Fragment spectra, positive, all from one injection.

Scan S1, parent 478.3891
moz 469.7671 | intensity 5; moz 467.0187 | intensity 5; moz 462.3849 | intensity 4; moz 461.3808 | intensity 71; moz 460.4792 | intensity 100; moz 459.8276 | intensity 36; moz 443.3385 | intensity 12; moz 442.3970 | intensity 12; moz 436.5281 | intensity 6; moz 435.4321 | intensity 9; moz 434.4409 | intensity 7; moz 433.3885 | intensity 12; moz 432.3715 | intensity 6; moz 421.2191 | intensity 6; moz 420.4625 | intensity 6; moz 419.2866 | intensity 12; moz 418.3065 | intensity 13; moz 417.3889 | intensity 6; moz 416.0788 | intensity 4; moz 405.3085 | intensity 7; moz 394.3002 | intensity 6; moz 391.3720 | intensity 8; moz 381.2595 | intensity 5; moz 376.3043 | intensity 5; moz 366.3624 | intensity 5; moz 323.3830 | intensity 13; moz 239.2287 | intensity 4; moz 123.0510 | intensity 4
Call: Tentative composition C29H52NO4+. Much of the strong signal is not assigned to this ion. It comes off at 33.3 min.

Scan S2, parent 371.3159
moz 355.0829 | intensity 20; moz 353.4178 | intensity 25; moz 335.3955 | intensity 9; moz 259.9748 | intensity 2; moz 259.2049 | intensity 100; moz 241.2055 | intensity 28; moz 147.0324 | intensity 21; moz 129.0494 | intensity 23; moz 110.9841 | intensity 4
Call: Ion formula C22H43O4+; adduct and structure open. A better scan would help confirm this. Much of the strong signal is not assigned to this ion. It comes off at 33.3 min.

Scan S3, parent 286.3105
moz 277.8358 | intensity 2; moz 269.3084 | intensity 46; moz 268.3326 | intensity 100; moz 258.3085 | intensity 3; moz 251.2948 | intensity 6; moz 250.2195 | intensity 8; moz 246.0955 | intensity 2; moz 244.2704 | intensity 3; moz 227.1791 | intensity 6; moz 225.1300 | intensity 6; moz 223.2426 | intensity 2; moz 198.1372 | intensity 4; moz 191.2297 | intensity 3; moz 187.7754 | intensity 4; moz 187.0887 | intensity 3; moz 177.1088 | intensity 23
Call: Tentative composition C18H40NO+. Much of the strong signal is not assigned to this ion. It comes off at 33.4 min.

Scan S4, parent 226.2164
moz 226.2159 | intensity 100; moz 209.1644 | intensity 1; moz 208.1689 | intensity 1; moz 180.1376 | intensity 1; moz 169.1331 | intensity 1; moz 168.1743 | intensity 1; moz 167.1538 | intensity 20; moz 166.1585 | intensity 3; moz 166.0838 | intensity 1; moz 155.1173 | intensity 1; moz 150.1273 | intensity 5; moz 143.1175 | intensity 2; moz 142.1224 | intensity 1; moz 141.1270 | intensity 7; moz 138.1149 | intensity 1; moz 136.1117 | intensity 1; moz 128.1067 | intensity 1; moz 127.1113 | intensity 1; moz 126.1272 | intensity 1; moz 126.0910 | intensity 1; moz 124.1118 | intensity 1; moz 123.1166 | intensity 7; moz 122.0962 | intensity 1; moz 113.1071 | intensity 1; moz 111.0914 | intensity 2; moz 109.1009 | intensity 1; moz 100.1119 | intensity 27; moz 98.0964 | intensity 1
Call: Tentative composition C14H28NO+. This spectrum alone may not be enough to confirm it. Confidence 0.83. It comes off at 33.5 min.
Assigned peaks: 100.1119: C6H14N+; 122.0962: C8H12N+; 123.1166: C9H15+; 141.1270: C9H17O+; 142.1224: C8H16NO+; 166.1585: C11H20N+; 226.2159: C14H28NO+ precursor

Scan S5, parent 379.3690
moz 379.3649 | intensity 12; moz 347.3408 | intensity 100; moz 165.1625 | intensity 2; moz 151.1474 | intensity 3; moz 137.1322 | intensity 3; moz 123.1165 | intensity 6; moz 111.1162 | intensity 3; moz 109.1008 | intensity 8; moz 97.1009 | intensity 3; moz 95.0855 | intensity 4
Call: Tentative composition C24H47N2O+. Confidence 0.66. It comes off at 33.6 min.
Assigned peaks: 95.0855: C7H11+; 109.1008: C8H13+; 123.1165: C9H15+; 347.3408: C23H43N2+; 379.3649: C24H47N2O+ precursor

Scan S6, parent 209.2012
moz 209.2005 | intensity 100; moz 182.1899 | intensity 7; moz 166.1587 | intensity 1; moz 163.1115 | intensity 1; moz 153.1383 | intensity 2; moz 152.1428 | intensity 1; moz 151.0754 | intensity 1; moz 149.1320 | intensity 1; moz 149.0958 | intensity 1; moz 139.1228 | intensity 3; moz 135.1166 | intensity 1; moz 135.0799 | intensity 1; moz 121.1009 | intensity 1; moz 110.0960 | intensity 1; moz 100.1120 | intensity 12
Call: Ion C13H25N2+, likely [M+H]+ of C13H24N2; structure open. Confidence 0.81. It comes off at 33.7 min.
Assigned peaks: 100.1120: C6H14N+; 110.0960: C7H12N+; 121.1009: C9H13+; 135.1166: C10H15+; 139.1228: C8H15N2+; 149.1320: C11H17+; 152.1428: C10H18N+; 153.1383: C9H17N2+; 166.1587: C11H20N+; 182.1899: C12H24N+; 209.2005: C13H25N2+ precursor

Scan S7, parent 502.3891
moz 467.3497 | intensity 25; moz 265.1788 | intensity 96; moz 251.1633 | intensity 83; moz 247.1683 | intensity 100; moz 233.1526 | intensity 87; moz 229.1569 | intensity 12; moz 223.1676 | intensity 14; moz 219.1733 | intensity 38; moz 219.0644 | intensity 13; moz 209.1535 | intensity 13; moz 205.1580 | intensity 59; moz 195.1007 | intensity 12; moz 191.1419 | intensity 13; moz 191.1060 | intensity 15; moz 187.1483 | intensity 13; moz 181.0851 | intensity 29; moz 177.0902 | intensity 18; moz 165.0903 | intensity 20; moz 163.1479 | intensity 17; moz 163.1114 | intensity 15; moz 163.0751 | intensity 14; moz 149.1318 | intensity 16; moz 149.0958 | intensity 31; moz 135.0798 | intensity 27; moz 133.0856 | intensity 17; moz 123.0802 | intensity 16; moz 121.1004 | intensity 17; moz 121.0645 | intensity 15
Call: Neutral losses: H2O + NH3 to 467.3497. Formula candidates: C31H52NO4+ 0.82. Assuming C31H52NO4+: fragment formulas: 467.3497 C31H47O3+, 265.1788 C16H25O3+, 251.1633 C15H23O3+, 247.1683 C16H23O2+, 233.1526 C15H21O2+, 229.1569 C16H21O+, 223.1676 C14H23O2+, 219.1733 C15H23O+, 219.0644 C12H11O4+, 209.1535 C13H21O2+, 205.1580 C14H21O+, 195.1007 C11H15O3+, 191.1419 C13H19O+, 191.1060 C12H15O2+, 187.1483 C14H19+, 181.0851 C10H13O3+, 177.0902 C11H13O2+, 165.0903 C10H13O2+, 163.1479 C12H19+, 163.1114 C11H15O+, 163.0751 C10H11O2+, 149.1318 C11H17+, 149.0958 C10H13O+, 135.0798 C9H11O+, 123.0802 C8H11O+, 121.1004 C9H13+, 121.0645 C8H9O+. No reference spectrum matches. It comes off at 33.9 min.

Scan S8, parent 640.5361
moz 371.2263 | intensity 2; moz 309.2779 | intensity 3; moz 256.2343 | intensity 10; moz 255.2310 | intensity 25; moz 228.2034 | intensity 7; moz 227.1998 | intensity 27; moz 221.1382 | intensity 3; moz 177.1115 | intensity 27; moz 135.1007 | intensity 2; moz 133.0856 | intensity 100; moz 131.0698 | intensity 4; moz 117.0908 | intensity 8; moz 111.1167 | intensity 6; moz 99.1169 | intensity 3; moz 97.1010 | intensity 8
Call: Tentatively CCCCCCCCCCCCCCCCCCOCCOCCOCCOCCOCCOCCOCCOCCO or a related isomer (C34H70O9, [M+NH4]+). Likely class: Organooxygen compounds. Confidence 0.57. It comes off at 33.9 min.
Assigned peaks: 97.1010: C7H13+; 111.1167: C8H15+; 117.0908: C6H13O2+; 227.1998: C14H27O2+; 255.2310: C16H31O2+
Ranked candidates for C34H70O9 [M+NH4]+: CCCCCCCCCCCCCCCCCCOCCOCCOCCOCCOCCOCCOCCOCCO, p=0.57; not listed, p=0.43

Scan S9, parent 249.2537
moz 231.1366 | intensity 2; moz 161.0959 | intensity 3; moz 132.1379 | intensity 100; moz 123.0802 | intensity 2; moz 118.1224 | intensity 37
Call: Small ions: 132.1379 C7H18NO+, 118.1224 C6H16NO+. Formula: undetermined. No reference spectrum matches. It comes off at 33.9 min.

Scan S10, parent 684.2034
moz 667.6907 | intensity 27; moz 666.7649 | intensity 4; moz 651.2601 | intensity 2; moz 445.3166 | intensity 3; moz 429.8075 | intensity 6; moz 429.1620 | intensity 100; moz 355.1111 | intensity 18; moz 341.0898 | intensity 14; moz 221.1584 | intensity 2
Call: Reads as siloxane background ion. A better scan would help confirm this. Confidence 0.93. It comes off at 34.0 min.

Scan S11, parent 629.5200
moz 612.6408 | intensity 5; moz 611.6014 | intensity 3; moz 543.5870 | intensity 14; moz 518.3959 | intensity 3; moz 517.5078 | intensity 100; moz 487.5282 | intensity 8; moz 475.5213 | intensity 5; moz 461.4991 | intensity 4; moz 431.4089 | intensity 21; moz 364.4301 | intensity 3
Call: Reads as inorganic or metal-containing ion. Confidence 0.80. It comes off at 34.1 min.

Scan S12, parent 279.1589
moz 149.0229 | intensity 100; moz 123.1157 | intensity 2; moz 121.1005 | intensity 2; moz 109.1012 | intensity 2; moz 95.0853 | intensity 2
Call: Tentatively Dibutyl phthalate, CCCCOC(=O)c1ccccc1C(=O)OCCCC or a related isomer (C16H22O4, [M+H]+). Confidence 0.52. It comes off at 34.2 min.
Assigned peaks: 149.0229: C8H5O3+
Ranked candidates for C16H22O4 [M+H]+: Dibutyl phthalate, CCCCOC(=O)c1ccccc1C(=O)OCCCC, p=0.52; Diisobutyl phthalate, CC(C)COC(=O)c1ccccc1C(=O)OCC(C)C, p=0.07; MEHP, CCCCC(CC)COC(=O)c1ccccc1C(=O)O, p=0.05; not listed, p=0.36

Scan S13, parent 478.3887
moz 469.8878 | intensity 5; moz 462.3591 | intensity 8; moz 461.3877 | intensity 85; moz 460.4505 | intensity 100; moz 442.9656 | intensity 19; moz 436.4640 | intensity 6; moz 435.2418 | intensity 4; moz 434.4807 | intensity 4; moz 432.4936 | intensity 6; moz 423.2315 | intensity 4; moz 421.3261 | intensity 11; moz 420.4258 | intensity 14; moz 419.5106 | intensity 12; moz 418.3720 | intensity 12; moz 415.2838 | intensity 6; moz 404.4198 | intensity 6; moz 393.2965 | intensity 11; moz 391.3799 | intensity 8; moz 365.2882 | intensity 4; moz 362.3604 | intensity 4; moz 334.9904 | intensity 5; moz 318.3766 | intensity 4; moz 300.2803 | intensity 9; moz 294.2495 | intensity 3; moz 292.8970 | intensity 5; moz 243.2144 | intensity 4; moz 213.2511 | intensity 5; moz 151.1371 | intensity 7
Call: Tentative composition C29H52NO4+. It comes off at 34.3 min.

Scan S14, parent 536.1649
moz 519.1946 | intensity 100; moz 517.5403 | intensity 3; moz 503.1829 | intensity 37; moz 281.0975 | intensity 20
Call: Reads as siloxane background ion. A better scan would help confirm this. Confidence 0.93. It comes off at 34.3 min.

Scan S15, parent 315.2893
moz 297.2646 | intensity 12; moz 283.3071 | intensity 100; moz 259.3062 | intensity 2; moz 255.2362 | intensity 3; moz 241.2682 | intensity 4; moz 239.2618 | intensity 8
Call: Tentative composition C19H39O3+. A better scan would help confirm this. Much of the strong signal is not assigned to this ion. It comes off at 34.4 min.

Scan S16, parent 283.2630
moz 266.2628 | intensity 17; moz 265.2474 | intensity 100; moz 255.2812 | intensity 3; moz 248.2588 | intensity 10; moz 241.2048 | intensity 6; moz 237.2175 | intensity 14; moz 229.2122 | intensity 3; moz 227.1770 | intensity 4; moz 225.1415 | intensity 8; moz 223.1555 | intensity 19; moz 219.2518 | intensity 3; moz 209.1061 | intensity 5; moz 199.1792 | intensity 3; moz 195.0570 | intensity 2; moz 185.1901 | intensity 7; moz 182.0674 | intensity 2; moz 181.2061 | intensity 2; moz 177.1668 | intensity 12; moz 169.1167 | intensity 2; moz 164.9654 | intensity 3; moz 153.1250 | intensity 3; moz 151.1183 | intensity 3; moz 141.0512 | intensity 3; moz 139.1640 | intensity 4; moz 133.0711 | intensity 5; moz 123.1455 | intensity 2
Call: Ion C18H35O2+, likely [M+H]+ of C18H34O2; structure open. Much of the strong signal is not assigned to this ion. It comes off at 34.5 min.

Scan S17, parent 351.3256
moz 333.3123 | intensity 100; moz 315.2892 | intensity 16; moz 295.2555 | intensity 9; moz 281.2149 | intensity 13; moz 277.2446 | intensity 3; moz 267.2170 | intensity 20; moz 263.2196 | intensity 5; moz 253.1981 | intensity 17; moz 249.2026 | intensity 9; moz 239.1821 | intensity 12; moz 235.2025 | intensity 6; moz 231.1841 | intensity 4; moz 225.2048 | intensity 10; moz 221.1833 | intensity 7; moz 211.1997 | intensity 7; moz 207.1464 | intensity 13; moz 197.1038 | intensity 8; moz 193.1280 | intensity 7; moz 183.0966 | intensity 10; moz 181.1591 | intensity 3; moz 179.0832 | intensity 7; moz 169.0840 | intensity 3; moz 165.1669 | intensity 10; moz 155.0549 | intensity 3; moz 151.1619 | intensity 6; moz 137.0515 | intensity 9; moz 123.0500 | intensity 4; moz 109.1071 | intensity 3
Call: Ion formula C23H43O2+; adduct and structure open. A better scan would help confirm this. Much of the strong signal is not assigned to this ion. It comes off at 34.5 min.

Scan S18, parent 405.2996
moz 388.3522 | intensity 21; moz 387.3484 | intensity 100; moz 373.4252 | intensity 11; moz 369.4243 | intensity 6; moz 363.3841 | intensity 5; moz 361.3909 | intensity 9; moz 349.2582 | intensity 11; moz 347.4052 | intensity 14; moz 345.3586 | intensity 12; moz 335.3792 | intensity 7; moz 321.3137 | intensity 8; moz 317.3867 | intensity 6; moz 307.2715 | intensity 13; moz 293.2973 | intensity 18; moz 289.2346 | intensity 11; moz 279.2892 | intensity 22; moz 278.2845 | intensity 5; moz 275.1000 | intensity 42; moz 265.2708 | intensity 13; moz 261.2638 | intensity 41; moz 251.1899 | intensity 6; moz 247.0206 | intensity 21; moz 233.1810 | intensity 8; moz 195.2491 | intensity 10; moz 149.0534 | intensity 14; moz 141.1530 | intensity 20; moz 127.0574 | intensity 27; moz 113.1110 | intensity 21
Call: Ion formula C25H41O4+; adduct and structure open. A better scan would help confirm this. Much of the strong signal is not assigned to this ion. It comes off at 34.6 min.

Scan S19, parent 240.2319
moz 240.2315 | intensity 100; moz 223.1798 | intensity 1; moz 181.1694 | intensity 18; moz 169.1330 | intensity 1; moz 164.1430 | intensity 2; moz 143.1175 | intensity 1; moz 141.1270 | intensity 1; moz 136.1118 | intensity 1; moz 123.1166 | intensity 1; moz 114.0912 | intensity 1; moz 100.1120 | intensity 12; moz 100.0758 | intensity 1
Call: Tentative composition C15H30NO+. It comes off at 34.6 min.

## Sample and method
Organism or sample type: Homo sapiens
Mass spectrometer: LTQ Orbitrap Velos
Run details: material: primary lung fibroblasts; treatment: icMERS-CoV infection; time: 0 h; method: lipidomics LC-MS/MS, HSST3 column, positive mode
Study: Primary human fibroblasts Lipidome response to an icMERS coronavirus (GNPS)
